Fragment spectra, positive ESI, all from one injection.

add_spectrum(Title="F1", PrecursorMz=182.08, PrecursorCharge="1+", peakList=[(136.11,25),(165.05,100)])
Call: Ion formula C9H12NO3+; adduct and structure open. A better scan would help confirm this. Observed at 12.0 min. CE 35.

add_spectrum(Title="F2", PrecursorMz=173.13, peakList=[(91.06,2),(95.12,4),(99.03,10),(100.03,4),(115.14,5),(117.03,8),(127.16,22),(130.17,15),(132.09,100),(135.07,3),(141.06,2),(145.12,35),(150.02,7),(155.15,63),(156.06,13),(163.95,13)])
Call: Ion formula probably C8H17N2O2+. Another ion of the same compound would help confirm this. Observed at 12.4 min. CE 35.

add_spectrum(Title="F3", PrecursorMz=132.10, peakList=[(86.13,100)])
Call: Ion formula probably C6H14NO2+. A better scan would help confirm this. Observed at 12.2 min. CE 35.

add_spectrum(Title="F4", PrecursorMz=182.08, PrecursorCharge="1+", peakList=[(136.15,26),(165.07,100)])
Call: Ion formula C9H12NO3+; adduct and structure open. A better scan would help confirm this. Observed at 12.0 min. CE 35.

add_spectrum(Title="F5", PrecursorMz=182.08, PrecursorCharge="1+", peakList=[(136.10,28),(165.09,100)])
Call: Ion formula C9H12NO3+; adduct and structure open. A better scan would help confirm this. Observed at 12.1 min. CE 35.

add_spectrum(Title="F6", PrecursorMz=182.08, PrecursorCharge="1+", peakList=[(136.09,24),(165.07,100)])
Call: Ion formula C9H12NO3+; adduct and structure open. Observed at 12.1 min. CE 35.

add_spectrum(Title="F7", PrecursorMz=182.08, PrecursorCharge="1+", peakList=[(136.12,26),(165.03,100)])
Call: Ion formula probably C9H12NO3+. Observed at 12.1 min. CE 35.

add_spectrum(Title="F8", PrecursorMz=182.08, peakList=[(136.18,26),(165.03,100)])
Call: Ion formula C9H12NO3+; adduct and structure open. A better scan would help confirm this. Observed at 12.2 min. CE 35.

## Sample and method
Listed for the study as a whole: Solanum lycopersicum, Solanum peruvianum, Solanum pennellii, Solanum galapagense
MS platform: LTQ-FT (Thermo Fisher Scientific)
This injection: tissue: fruit; cultivar: Micro-Tom; organism: Solanum lycopersicum
Dataset: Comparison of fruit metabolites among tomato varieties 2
